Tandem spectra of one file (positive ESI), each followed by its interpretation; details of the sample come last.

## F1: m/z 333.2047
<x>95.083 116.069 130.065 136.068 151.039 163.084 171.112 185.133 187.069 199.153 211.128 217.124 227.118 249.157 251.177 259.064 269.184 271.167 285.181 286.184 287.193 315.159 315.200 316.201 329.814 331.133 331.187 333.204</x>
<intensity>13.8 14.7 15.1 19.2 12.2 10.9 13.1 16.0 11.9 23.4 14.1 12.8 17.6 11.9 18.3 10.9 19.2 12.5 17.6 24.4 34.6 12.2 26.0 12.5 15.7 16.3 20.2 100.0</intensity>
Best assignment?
Best ion formula, uncertain: C20H29O4+. A better scan would help confirm this. Some main peaks are unassigned, so the spectrum may be mixed. Retention time: 3.4 min.

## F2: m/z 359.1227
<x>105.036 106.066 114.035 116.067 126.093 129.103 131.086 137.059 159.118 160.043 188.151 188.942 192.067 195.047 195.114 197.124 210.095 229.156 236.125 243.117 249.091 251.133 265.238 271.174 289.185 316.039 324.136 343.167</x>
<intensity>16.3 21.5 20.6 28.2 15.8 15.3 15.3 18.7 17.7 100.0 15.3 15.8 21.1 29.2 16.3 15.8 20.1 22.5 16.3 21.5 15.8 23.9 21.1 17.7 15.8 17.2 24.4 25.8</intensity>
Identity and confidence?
Low-mass fragments fit 131.086 C10H11+, 129.103 C6H13N2O+, 106.066 C7H8N+. Retention time: 3.5 min.

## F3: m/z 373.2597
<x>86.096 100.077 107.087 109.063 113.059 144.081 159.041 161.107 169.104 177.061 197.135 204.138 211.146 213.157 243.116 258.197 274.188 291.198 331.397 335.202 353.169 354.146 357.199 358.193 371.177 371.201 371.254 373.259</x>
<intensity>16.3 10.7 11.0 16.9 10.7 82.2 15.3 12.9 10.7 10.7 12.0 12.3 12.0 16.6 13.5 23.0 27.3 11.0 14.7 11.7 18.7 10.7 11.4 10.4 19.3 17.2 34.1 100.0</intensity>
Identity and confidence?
Ion formula C21H33N4O2+; adduct and structure open. A better scan would help confirm this. Retention time: 3.6 min.

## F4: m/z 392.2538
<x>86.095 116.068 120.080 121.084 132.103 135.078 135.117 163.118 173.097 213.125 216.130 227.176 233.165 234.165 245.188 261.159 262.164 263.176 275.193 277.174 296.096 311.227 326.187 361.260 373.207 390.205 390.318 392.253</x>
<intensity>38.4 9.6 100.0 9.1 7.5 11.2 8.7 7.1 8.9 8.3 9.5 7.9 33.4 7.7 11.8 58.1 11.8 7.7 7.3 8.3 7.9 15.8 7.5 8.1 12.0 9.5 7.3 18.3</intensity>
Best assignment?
Ion C21H34N3O4+, likely [M+H]+ of C21H33N3O4; structure open. Confidence 0.81. Retention time: 3.5 min.
Structure candidates for C21H33N3O4 [M+H]+, most likely first: 19% Phe-Leu-Leu, CC(C)CC(NC(=O)C(CC(C)C)NC(=O)C(N)Cc1ccccc1)C(=O)O | 15% Phe-Ile-Leu, CCC(C)C(NC(=O)C(N)Cc1ccccc1)C(=O)NC(CC(C)C)C(=O)O | 6% Phe-Leu-Ile, CCC(C)C(NC(=O)C(CC(C)C)NC(=O)C(N)Cc1ccccc1)C(=O)O | 6% Leu-Phe-Leu, CC(C)CC(N)C(=O)NC(Cc1ccccc1)C(=O)NC(CC(C)C)C(=O)O | 4% Leu-Phe-Ile, CCC(C)C(NC(=O)C(Cc1ccccc1)NC(=O)C(N)CC(C)C)C(=O)O | 50% other
Assigned peaks: m/z 392.253 C21H34N3O4+ (precursor) | m/z 326.187 C19H24N3O2+ (C2H10O2 lost) | m/z 263.176 C15H23N2O2+ | m/z 261.159 C15H21N2O2+ | m/z 245.188 C15H23N3+• | m/z 233.165 C14H21N2O+ | m/z 135.117 C10H15+ | m/z 135.078 C7H9N3+• | m/z 120.080 C8H10N+

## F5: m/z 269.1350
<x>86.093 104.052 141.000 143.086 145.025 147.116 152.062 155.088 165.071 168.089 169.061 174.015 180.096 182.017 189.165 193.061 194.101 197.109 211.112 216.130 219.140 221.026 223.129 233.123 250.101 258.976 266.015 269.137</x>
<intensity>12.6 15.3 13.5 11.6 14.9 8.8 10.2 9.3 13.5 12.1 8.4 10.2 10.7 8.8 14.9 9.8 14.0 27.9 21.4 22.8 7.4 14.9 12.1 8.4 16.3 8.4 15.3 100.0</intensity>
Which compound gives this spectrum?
Ion formula C12H22NaO5+; adduct and structure open. This ion alone may not settle the call. Some main peaks are unassigned, so the spectrum may be mixed. Retention time: 3.3 min.

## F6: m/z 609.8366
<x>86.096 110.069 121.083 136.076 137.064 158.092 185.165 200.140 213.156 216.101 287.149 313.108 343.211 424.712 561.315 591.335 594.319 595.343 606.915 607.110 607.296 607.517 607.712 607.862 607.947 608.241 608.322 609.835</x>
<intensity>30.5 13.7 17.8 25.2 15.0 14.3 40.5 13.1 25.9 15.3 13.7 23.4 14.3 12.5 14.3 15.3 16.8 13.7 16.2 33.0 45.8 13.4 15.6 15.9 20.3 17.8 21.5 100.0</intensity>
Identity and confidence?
Low-mass fragments fit 136.076 C8H10NO+, 86.096 C5H12N+. Often a marker: 136.076 (tyrosine immonium), 86.096 (leucine or isoleucine immonium); isomers are possible. Retention time: 3.7 min.

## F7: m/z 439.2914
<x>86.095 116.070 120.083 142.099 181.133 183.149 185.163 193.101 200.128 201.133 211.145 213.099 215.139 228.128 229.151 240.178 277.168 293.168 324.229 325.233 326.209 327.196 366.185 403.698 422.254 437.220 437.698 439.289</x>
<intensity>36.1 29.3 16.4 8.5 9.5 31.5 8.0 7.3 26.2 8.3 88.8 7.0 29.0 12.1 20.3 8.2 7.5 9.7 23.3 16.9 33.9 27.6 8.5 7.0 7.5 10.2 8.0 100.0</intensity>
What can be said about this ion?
Best ion formula, uncertain: C22H39N4O5+. Retention time: 3.3 min.

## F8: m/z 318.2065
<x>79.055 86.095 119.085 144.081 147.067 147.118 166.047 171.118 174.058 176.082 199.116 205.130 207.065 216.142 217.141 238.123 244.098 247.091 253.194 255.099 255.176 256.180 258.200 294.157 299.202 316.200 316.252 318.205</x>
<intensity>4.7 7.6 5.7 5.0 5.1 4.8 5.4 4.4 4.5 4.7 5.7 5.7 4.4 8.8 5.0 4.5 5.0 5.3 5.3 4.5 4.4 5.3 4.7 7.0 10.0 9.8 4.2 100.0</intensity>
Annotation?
Best ion formula, uncertain: C19H28NO3+. A better scan would help confirm this. Retention time: 3.4 min.

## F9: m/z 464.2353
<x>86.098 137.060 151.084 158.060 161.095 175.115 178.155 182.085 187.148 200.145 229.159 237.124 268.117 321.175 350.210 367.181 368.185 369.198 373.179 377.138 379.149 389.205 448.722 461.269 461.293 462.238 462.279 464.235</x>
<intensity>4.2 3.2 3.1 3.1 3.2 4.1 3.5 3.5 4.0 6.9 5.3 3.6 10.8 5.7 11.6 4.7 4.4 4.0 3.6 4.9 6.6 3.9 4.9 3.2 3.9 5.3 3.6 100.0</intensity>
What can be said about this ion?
Best ion formula, uncertain: C21H35N3NaO7+. This ion alone may not settle the call. Retention time: 3.3 min.

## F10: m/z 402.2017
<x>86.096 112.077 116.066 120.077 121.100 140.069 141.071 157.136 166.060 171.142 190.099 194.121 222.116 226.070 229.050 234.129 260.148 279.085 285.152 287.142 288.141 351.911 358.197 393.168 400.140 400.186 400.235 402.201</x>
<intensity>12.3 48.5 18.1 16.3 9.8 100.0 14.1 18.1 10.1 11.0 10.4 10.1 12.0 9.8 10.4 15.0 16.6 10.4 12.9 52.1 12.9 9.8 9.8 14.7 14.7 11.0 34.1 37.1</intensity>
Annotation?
Best ion formula, uncertain: C21H28N3O5+. Retention time: 3.3 min.

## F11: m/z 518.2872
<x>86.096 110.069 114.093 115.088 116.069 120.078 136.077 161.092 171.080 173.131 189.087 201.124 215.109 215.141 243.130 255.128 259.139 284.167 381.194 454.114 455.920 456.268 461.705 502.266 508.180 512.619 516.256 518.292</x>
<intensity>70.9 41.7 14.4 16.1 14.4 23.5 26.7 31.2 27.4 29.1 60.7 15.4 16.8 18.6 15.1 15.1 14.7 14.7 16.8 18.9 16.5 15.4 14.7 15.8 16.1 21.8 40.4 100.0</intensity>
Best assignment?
Low-mass fragments fit 161.092 C6H13N2O3+, 86.096 C5H12N+. Often a marker: 86.096 (leucine or isoleucine immonium); isomers are possible. Retention time: 3.6 min.

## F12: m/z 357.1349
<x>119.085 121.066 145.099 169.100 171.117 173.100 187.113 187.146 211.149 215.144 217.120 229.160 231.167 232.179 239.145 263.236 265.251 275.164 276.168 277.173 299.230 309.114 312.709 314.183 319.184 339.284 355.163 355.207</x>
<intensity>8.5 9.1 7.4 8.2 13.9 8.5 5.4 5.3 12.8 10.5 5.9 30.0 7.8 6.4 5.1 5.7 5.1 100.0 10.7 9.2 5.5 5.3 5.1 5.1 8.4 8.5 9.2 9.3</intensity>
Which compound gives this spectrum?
Low-mass fragments fit 171.117 C13H15+, 119.085 C9H11+. Retention time: 3.6 min.

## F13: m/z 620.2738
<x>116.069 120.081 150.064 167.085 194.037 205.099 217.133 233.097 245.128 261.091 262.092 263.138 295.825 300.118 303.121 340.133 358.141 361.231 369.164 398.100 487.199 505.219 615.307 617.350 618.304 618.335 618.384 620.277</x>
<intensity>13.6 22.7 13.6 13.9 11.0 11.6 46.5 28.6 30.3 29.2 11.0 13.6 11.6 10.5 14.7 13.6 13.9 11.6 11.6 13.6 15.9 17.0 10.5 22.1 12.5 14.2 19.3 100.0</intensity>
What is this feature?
Ion C29H42N5O8S+, likely [M+H]+ of C29H41N5O8S; structure open. Likely class: Polypeptides. A better scan would help confirm this. Confidence 0.91. Retention time: 3.7 min.
Structure candidates for C29H41N5O8S [M+H]+, most likely first: 21% CSCCC(NC(=O)C(N)CCC(=O)O)C(=O)N1CCCC1C(=O)NC(Cc1ccccc1)C(=O)N1CCCC1C(=O)O (in silico) | 79% other
Assigned peaks: m/z 620.277 C29H42N5O8S+ (precursor) | m/z 398.100 C16H20N3O7S+ | m/z 361.231 C21H33N2OS+ | m/z 263.138 C14H19N2O3+ | m/z 245.128 C14H17N2O2+ | m/z 233.097 C17H13O+ | m/z 217.133 C13H17N2O+ | m/z 120.081 C8H10N+

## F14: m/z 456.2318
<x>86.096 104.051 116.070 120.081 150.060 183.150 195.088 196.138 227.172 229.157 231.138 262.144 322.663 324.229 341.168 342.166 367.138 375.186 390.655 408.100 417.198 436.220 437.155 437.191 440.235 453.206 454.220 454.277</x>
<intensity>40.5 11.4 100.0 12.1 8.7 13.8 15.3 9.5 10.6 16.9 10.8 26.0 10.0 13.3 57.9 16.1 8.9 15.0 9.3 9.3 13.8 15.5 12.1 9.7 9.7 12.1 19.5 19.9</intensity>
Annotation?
Low-mass fragments fit 120.081 C8H10N+, 116.070 C5H10NO2+, 86.096 C5H12N+. Often a marker: 86.096 (leucine or isoleucine immonium); isomers are possible. Retention time: 3.6 min.

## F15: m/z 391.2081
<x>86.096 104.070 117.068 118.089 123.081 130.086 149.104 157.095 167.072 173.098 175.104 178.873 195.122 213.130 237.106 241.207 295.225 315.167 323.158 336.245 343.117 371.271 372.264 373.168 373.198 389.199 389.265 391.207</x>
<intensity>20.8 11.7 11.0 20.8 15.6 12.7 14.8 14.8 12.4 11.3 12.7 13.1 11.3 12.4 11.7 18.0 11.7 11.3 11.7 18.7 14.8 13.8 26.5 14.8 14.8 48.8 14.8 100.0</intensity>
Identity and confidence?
Precursor loses H2O to 373.198. Low-mass fragments fit 130.086 C6H12NO2+, 123.081 C8H11O+, 104.070 C4H10NO2+, 86.096 C5H12N+. Often a marker: 86.096 (leucine or isoleucine immonium); isomers are possible. Retention time: 3.8 min.

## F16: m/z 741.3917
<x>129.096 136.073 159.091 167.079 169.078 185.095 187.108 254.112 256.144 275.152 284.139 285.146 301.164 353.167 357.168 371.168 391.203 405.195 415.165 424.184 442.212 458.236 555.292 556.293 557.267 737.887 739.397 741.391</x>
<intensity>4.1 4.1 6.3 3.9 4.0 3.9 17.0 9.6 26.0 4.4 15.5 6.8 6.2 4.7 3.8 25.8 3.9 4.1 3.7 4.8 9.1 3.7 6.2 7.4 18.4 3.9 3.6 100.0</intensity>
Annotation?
Ion C36H53N8O9+, likely [M+H]+ of C36H52N8O9; structure open. Likely class: Polypeptides. A better scan would help confirm this. Confidence 0.83. Retention time: 3.3 min.
Assigned peaks: m/z 741.391 C36H53N8O9+ (precursor) | m/z 557.267 C22H37N8O9+ | m/z 555.292 C28H39N6O6+ | m/z 442.212 C27H28N3O3+ | m/z 415.165 C25H23N2O4+ | m/z 391.203 C24H27N2O3+ | m/z 371.168 C14H23N6O6+ | m/z 301.164 C15H25O6+ | m/z 285.146 C14H17N6O+ | m/z 284.139 C16H18N3O2+ | m/z 275.152 C16H21NO3+• | m/z 256.144 C15H18N3O+ | m/z 187.108 C8H15N2O3+ | m/z 185.095 C11H11N3+• | m/z 159.091 C10H11N2+

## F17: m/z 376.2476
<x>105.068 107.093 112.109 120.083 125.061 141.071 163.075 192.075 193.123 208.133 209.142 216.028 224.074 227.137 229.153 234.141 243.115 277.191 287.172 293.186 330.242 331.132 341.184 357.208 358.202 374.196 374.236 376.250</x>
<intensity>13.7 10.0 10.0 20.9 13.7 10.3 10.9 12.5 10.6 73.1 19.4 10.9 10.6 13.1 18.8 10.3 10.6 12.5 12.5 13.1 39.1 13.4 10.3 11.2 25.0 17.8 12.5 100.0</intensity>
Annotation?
Ion formula C22H34NO4+; adduct and structure open. Retention time: 3.5 min.

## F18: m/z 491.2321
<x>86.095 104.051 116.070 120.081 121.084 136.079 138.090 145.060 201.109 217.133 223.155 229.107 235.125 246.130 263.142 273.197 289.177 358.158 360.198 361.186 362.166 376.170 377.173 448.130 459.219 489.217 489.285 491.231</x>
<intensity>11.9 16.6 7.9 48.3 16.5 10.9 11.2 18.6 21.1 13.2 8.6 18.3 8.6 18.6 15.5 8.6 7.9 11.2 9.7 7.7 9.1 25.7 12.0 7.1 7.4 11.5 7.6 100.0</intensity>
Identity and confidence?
Best ion formula, uncertain: C24H35N4O5S+. Confidence 0.63. Retention time: 3.3 min.
Assigned peaks: m/z 491.231 C24H35N4O5S+ (precursor) | m/z 362.166 C19H26N2O3S+• | m/z 361.186 C18H25N4O4+ | m/z 358.158 C19H24N3O2S+ | m/z 273.197 C17H25N2O+ | m/z 229.107 C11H17O5+ | m/z 223.155 C11H19N4O+ | m/z 217.133 C13H17N2O+ | m/z 145.060 C5H9N2O3+ | m/z 138.090 C6H10N4+• | m/z 136.079 C5H14NOS+ | m/z 120.081 C8H10N+ | m/z 116.070 C5H10NO2+ | m/z 86.095 C5H12N+

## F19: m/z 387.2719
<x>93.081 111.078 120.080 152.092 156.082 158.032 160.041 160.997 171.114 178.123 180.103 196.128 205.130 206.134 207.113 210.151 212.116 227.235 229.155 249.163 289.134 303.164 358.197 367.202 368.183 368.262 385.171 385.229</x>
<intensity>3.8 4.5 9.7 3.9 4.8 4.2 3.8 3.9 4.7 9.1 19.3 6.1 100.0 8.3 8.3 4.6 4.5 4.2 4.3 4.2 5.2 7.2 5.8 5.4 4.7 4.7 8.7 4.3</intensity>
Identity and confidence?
Ion formula C20H36N4NaO2+; adduct and structure open. A better scan would help confirm this. Confidence 0.91. Retention time: 3.3 min.
Assigned peaks: m/z 212.116 C11H15N3Na+ | m/z 205.130 C10H18N2NaO+ | m/z 178.123 C11H16NO+ | m/z 158.032 C6H5N3NaO+ | m/z 156.082 C11H10N+ | m/z 120.080 C8H10N+ | m/z 111.078 C5H12NaO+

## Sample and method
Sample origin: Mus musculus
MS platform: maXis
Study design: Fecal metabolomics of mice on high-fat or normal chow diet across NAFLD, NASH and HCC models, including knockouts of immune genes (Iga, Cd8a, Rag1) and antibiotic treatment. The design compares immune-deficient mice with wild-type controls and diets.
Sample: time: 4 months; strain: FVB; genotype: Cd8a knockout; health: FVB NASH driven HCC, CD8ko; treatment: high-fat diet; method: reverse phase C18, ESI positive, maXis Impact HD; antibiotics: none; extract: ethanol-water (9:1); material: feces
Project: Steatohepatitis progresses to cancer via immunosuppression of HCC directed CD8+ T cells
